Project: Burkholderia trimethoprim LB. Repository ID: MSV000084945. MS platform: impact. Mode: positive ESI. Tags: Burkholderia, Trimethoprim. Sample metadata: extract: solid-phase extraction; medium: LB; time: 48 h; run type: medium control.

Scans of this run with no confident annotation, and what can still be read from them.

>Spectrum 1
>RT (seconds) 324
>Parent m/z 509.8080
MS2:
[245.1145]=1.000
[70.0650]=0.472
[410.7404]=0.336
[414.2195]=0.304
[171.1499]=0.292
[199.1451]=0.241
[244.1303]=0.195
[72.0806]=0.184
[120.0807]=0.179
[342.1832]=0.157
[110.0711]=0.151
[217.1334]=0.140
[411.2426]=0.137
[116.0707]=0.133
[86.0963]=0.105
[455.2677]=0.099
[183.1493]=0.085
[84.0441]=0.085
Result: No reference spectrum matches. No formula scored well. By mass alone: 171.1499 C9H19N2O+, 116.0707 C5H10NO2+, 110.0711 C5H8N3+, 86.0963 C5H12N+, 84.0441 C4H6NO+, 72.0806 C4H10N+, 70.0650 C4H8N+.

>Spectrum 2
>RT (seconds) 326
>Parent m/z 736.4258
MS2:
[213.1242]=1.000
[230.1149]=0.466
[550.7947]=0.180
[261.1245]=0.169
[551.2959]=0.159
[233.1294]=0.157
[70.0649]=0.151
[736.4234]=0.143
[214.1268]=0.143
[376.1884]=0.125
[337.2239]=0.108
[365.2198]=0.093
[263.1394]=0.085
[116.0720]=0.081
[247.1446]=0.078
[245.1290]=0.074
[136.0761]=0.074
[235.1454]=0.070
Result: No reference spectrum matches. No formula scored well. By mass alone: 136.0761 C8H10NO+, 70.0649 C4H8N+.

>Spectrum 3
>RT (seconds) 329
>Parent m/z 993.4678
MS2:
[993.4678]=1.000 = C47H65N10O14+ (precursor)
[261.1237]=0.538 = C14H17N2O3+
[358.1367]=0.428
[233.1287]=0.324 = C13H17N2O2+
[376.1869]=0.254
[505.2057]=0.232
[484.2779]=0.214
[990.5306]=0.208
[991.5322]=0.207
[383.2297]=0.150
[365.2185]=0.136
[337.2238]=0.117 = C17H29N4O3+
[230.0775]=0.103
[279.1346]=0.095
[247.1038]=0.091
[217.1341]=0.089 = C13H17N2O+
[618.2885]=0.088
[889.4816]=0.086
Result: Best ion formula, uncertain: C47H65N10O14+. This scan alone may not settle the call.
